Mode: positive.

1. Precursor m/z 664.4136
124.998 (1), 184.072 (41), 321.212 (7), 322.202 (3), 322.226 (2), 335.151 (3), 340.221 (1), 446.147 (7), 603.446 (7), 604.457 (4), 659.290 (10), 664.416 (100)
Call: Formula candidates: C33H63NO10P+ (score 0.09, explains 67%). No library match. Elutes at 158 s.

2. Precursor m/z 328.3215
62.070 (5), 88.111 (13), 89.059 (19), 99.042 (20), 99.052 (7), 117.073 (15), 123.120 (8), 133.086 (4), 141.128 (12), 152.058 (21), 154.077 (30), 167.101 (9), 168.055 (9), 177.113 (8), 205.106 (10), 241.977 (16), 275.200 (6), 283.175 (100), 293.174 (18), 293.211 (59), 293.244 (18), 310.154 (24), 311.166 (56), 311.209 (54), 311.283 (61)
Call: Tentative composition C20H42NO2+. A better scan would help confirm this. Elutes at 204 s.

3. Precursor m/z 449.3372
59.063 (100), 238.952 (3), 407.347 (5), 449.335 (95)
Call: Tentative composition C29H46NaO2+. Another ion of the same compound would help confirm this. Elutes at 230 s.

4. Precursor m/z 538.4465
83.085 (4, C6H11+), 101.060 (5, C5H9O2+), 102.126 (3), 121.098 (4), 133.100 (7), 177.161 (6), 187.147 (7, C14H19+), 189.162 (2), 223.167 (20), 281.051 (8), 283.042 (8), 316.281 (6), 328.962 (9), 349.305 (9), 375.369 (6), 404.205 (13), 404.226 (6), 467.390 (31, C32H51O2+ loss of H9NO3), 481.165 (11), 485.405 (28), 503.390 (21), 503.412 (21, C32H55O4+ loss of H2O + NH3), 503.429 (18), 520.420 (15), 521.416 (100, C32H57O5+ loss of NH3)
Call: Tentative composition C32H60NO5+. Confidence 0.56. Elutes at 184 s.

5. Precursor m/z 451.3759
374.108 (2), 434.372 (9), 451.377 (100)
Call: Likely formula C26H52O4 ([M+Na]+, ion C26H52NaO4+). Another ion of the same compound would help confirm this. Confidence 0.73. Elutes at 197 s.

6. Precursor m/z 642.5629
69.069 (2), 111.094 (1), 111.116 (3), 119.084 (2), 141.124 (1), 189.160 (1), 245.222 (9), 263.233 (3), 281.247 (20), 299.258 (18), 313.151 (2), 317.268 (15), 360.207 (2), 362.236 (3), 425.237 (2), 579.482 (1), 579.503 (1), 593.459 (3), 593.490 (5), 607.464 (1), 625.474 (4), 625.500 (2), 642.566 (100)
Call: Low-mass fragments fit 111.116 C8H15+, 69.069 C5H9+. Formula: undetermined. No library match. Elutes at 174 s.

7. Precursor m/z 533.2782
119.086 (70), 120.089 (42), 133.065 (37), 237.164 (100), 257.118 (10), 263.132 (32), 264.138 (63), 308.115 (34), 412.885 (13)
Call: Low-mass fragments fit 119.086 C9H11+. Formula candidates: C35H37N2O3+ (score 0.08, explains 94%). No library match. Elutes at 179 s.

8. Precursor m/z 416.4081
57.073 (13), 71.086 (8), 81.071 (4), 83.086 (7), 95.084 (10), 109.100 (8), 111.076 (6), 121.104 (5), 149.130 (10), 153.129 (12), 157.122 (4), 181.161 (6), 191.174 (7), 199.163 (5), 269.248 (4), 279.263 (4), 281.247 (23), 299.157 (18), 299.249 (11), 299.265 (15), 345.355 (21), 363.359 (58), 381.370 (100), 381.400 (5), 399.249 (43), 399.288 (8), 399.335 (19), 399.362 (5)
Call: Likely formula C25H50O3 ([M+NH4]+, ion C25H54NO3+). Elutes at 197 s.

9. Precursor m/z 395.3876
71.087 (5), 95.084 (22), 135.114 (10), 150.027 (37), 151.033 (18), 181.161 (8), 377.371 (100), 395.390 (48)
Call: Tentative composition C26H51O2+. A better scan would help confirm this. Elutes at 225 s.

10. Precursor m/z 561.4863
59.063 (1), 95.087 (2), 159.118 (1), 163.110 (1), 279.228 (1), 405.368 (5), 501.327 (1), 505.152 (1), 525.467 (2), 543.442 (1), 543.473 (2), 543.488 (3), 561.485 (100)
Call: Tentative composition C36H65O4+. Elutes at 176 s.

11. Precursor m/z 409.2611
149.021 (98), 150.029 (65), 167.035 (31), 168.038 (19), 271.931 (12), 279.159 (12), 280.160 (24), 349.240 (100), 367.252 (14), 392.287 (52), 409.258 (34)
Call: Losses from the precursor: C2H2O to 367.252, C2H4O2 to 349.240. Formula: undetermined. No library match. Elutes at 206 s.

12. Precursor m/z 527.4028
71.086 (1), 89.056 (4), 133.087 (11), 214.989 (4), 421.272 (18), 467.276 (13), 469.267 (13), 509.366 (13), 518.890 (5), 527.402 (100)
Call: Low-mass fragments fit 133.087 C6H13O3+, 71.086 C5H11+. Possible markers: 133.087 (polyethylene glycol unit). Formula: undetermined. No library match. Elutes at 225 s.

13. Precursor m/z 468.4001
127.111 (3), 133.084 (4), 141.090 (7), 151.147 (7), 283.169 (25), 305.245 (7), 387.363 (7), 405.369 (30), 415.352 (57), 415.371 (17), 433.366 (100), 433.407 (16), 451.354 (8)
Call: Tentative composition C28H54NO4+. A better scan would help confirm this. Elutes at 186 s.

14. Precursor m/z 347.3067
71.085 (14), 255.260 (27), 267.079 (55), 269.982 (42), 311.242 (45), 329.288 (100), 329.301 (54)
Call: Tentative composition C22H39N2O+. A better scan would help confirm this. Elutes at 193 s.

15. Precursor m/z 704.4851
125.002 (1), 133.087 (1), 177.111 (1), 184.073 (16, C5H15NO4P+), 309.199 (1), 341.012 (1), 355.069 (1), 371.104 (2), 373.096 (1), 447.122 (1), 486.223 (1), 600.345 (1), 615.420 (1, C37H60O5P+ loss of H11NO4), 641.471 (1), 642.477 (1), 643.330 (1), 644.354 (1), 644.412 (1), 644.562 (1), 668.381 (1), 669.167 (1), 687.495 (1), 695.496 (3), 696.000 (2), 702.242 (1), 704.486 (100, precursor)
Call: Tentative composition C37H71NO9P+. Likely class: Glycerophospholipids. Confidence 0.76. Elutes at 203 s.

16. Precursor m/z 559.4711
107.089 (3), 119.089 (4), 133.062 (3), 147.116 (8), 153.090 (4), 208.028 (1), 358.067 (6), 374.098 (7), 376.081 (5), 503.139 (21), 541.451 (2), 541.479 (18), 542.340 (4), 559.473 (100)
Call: Tentative composition C36H63O4+. Another ion of the same compound would help confirm this. Elutes at 179 s.

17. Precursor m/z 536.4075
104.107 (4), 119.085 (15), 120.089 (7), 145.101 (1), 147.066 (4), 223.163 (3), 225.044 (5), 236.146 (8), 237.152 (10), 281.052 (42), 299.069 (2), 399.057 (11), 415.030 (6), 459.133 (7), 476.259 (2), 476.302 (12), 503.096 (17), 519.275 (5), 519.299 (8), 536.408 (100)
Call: Tentative composition C28H59NO6P+. A better scan would help confirm this. Elutes at 189 s.

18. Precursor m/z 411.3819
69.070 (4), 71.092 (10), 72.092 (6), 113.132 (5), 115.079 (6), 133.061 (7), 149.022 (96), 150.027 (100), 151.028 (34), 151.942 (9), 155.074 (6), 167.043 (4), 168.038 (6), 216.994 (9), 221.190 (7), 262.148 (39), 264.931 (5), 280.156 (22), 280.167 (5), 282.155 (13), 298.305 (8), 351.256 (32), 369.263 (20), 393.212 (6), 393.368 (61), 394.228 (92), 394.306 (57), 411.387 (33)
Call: Tentative composition C26H51O3+. Elutes at 220 s.

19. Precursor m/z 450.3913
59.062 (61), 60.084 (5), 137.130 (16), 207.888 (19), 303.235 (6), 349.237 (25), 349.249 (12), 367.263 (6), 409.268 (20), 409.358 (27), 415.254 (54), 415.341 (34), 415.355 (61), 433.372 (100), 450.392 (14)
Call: Tentative composition C28H52NO3+. A better scan would help confirm this. Elutes at 207 s.

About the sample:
Sample origin: Homo sapiens
Clinical group: metabolic syndrome
Material: plasma
Time: visit 3
Data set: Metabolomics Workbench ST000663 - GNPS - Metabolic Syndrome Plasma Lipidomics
